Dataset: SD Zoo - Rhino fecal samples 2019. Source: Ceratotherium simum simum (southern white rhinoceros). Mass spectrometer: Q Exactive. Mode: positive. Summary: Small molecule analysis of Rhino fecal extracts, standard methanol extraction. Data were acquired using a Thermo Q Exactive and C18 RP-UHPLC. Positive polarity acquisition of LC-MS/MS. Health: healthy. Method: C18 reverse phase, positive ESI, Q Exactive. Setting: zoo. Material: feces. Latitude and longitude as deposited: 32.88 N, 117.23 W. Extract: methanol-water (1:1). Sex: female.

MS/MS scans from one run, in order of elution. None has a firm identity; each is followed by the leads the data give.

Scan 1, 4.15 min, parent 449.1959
275.1067/11% (C19H15O2+)
265.1202/9%
239.1065/13% (C16H15O2+)
224.9081/7%
171.0805/20% (C12H11O+)
149.1327/8% (C11H17+)
145.0644/29% (C10H9O+)
136.0615/15%
133.0648/100% (C9H9O+)
107.0492/15% (C7H7O+)
Annotation: Ion C27H29O6+, likely [M+H]+ of C27H28O6; structure open.

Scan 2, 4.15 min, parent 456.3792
456.3795/100% (precursor)
397.3416/8% (C23H45N2O3+ (C2H5NO lost))
279.8301/6%
216.2064/7% (C11H26N3O+)
199.1803/17% (C11H23N2O+)
146.0935/6%
123.0417/6% (C5H5N3O+•)
114.0912/20% (C6H12NO+)
86.0967/10% (C5H12N+)
Annotation: Ion C25H50N3O4+, likely [M+H]+ of C25H49N3O4; structure open.
Chance of each structure for C25H49N3O4 [M+H]+: CC(=O)NCCCCNCCCCCNC(=O)CCCCCCCCCCCCC(=O)O (in silico): 21%; other: 79%

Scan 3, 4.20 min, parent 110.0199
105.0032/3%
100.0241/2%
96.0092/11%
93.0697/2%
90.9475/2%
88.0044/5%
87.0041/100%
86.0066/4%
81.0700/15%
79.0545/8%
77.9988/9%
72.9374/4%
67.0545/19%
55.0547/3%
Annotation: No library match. No confident formula.

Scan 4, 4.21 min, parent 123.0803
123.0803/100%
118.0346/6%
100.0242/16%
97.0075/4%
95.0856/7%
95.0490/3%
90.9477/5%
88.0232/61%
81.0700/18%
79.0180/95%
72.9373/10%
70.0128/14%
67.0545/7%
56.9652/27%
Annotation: Ion C8H11O+, likely [M+H]+ of C8H10O; structure open.

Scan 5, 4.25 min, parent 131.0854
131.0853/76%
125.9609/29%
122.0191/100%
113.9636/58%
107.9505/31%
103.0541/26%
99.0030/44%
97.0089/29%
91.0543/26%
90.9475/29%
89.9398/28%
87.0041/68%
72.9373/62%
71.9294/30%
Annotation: Tentative composition C10H11+. Some main peaks are unassigned, so the spectrum may be mixed.

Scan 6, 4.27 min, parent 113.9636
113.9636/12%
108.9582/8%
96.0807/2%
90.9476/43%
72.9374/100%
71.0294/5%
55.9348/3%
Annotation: Probably not a sample metabolite as such: iron adduct ion, FeC2H4NO+.

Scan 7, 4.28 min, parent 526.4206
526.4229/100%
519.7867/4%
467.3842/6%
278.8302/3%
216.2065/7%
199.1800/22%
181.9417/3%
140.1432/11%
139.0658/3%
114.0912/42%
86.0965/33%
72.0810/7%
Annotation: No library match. Ranked ion formulas (unconfirmed): C29H56N3O5+ (score 0.76, explains 79%). If right, neutral C29H55N3O5, [M+H]+. Under C29H56N3O5+: fragments: 467.3842 C27H51N2O4+, 216.2065 C11H26N3O+, 199.1800 C11H23N2O+, 140.1432 C9H18N+, 114.0912 C6H12NO+, 86.0965 C5H12N+, 72.0810 C4H10N+.

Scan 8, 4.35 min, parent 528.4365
528.4360/100% (precursor)
511.4321/7%
510.4265/38% (C29H56N3O4+ (H2O lost))
420.8350/6%
216.2077/7% (C11H26N3O+)
199.1803/17% (C11H23N2O+)
140.1431/10% (C9H18N+)
114.0914/52% (C6H12NO+)
86.1011/5%
86.0964/35% (C5H12N+)
72.0811/5% (C4H10N+)
Annotation: Ion C29H58N3O5+, likely [M+H]+ of C29H57N3O5; structure open.

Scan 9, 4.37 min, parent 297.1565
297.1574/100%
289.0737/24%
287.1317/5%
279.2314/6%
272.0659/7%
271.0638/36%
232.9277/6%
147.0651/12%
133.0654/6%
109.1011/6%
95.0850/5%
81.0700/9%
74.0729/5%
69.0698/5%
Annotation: Probably not a sample metabolite as such: magnesium adduct ion, MgC9H27N3O4S+.

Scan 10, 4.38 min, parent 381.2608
381.2615/100% (precursor)
183.9942/6%
145.1007/6% (C11H13+)
134.9074/5%
81.0698/6% (C6H9+)
Annotation: Tentative composition C20H38NaO5+. This scan alone may not settle the call.

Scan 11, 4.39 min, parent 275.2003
275.2005/100% (precursor)
159.1166/15% (C12H15+)
150.0910/40%
147.1169/21% (C11H15+)
145.1010/14% (C11H13+)
133.1012/28% (C10H13+)
122.0964/17%
121.1010/11% (C9H13+)
119.0853/24% (C9H11+)
107.0852/11% (C8H11+)
105.0698/26% (C8H9+)
93.0698/16% (C7H9+)
91.0540/15% (C7H7+)
81.0701/14% (C6H9+)
Annotation: Ion formula C18H27O2+; adduct and structure open.

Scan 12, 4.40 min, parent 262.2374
262.2375/100% (precursor)
234.2233/7%
217.0754/7%
214.2164/41% (C13H28NO+ (CH4O2 lost))
199.0631/18%
137.0597/29%
109.0646/18% (C7H9O+)
95.0856/7% (C7H11+)
81.0700/10% (C6H9+)
74.0603/6% (C3H8NO+)
Annotation: Tentative composition C14H32NO3+.
Chance of each structure for C14H32NO3 [M]+: CCCCCCCCCC[N+](CO)(CO)CCO (in silico): 11%; CCCCCCCCCC[N+](O)(CCO)CCO (in silico): 6%; other: 83%

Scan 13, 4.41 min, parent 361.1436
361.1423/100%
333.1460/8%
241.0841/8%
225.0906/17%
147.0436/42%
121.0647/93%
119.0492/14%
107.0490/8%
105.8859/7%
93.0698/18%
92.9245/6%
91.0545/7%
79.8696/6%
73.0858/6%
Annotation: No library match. Ranked ion formulas (unconfirmed): C23H21O4+ (score 0.62, explains 62%). Under C23H21O4+: peaks explained: 225.0906 C15H13O2+, 147.0436 C9H7O2+, 121.0647 C8H9O+, 119.0492 C8H7O+, 107.0490 C7H7O+, 93.0698 C7H9+, 91.0545 C7H7+.

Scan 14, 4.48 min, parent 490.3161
490.3160/100% (precursor)
404.2771/12%
386.2689/15% (C24H36NO3+)
368.2563/7% (C21H36O5+•)
123.0415/6%
Annotation: Tentative composition C28H44NO6+. This scan alone may not settle the call.

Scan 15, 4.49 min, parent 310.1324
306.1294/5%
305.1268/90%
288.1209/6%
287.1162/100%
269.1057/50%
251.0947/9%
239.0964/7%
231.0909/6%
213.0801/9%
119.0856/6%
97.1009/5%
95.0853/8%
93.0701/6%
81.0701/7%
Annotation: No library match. No confident formula. Small ions: 119.0856 C9H11+, 95.0853 C7H11+, 93.0701 C7H9+, 81.0701 C6H9+.

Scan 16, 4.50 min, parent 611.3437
550.3965/3%
501.1852/2%
398.7947/3%
318.3459/2%
294.1890/4%
293.1855/46% (C16H25N2O3+)
275.9156/2%
275.1744/14% (C16H23N2O2+)
233.1648/3%
169.1046/5%
168.1019/100% (C9H14NO2+)
150.0912/33% (C9H12NO+)
126.0912/5% (C7H12NO+)
108.0810/15% (C7H10N+)
Annotation: Tentative composition C33H47N4O7+. Class: Tetrapyrroles and derivatives. This scan alone may not settle the call.

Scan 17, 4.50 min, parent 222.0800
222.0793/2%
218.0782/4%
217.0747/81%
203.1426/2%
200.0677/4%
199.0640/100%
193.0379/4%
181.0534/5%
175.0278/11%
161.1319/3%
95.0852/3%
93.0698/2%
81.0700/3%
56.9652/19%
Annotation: Probably not a sample metabolite as such: calcium adduct ion, CaC10H16NO2+.

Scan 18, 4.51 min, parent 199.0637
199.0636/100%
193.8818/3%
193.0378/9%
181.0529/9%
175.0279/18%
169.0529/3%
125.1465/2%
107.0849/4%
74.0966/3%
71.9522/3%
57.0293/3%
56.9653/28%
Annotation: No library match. No confident formula. Precursor loses H2O to 181.0529, CH2O to 169.0529.

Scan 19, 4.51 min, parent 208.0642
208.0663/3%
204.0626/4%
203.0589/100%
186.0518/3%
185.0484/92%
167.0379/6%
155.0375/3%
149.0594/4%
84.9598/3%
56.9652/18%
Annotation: Probably not a sample metabolite as such: calcium adduct ion, CaC9H14NO2+.

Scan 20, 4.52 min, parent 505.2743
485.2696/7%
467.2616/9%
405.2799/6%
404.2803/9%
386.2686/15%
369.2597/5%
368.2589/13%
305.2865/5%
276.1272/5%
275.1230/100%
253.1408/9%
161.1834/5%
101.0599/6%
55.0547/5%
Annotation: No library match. No confident formula. Small ions: 101.0599 C5H9O2+, 55.0547 C4H7+.

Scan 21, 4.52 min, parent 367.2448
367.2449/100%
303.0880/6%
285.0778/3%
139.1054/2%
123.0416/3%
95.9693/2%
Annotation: Tentative composition C19H36NaO5+.

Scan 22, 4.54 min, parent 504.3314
504.3317/100% (precursor)
405.2812/1%
404.2793/7% (C24H38NO4+)
387.2703/3%
386.2688/13% (C24H36NO3+)
386.2237/1% (C27H30O2+•)
368.2586/7% (C24H34NO2+)
324.2708/1%
283.7735/1%
275.1227/1%
101.0598/4% (C5H9O2+)
83.0489/1% (C5H7O+)
59.0499/1% (C3H7O+)
55.0547/2% (C4H7+)
Annotation: Ion C29H46NO6+, likely [M+H]+ of C29H45NO6; structure open.

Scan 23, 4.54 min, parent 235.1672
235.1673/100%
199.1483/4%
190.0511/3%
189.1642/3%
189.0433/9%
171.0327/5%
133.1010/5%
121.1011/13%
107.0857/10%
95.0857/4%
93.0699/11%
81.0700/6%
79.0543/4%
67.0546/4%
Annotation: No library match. No confident formula. Small ions: 133.1010 C10H13+, 121.1011 C9H13+, 95.0857 C7H11+, 81.0700 C6H9+, 67.0546 C5H7+.

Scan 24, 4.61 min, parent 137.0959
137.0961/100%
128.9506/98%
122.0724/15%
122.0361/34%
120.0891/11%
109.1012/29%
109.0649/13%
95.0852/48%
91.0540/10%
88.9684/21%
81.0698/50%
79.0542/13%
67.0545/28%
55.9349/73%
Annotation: Ion formula C9H13O+; adduct and structure open.

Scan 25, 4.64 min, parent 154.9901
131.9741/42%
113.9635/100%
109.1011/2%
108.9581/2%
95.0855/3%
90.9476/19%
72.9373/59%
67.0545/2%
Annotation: Reads as inorganic or metal-containing ion.

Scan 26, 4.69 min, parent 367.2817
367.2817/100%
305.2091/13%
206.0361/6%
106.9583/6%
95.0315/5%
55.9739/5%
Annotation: Tentative composition C20H40NaO4+.

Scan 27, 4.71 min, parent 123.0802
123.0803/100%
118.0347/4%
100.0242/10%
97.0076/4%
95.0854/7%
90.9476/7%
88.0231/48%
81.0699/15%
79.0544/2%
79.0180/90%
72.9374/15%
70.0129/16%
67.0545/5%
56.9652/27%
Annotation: Ion C8H11O+, likely [M+H]+ of C8H10O; structure open.

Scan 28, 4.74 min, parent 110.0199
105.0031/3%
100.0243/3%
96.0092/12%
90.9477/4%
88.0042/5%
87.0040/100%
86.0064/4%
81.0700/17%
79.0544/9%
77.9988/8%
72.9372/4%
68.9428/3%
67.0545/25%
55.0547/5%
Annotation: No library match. No confident formula.

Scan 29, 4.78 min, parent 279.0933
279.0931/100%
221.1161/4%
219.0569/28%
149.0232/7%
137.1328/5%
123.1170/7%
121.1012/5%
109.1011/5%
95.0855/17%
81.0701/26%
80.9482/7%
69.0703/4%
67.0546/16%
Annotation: Ion formula C18H16OP+; adduct and structure open.
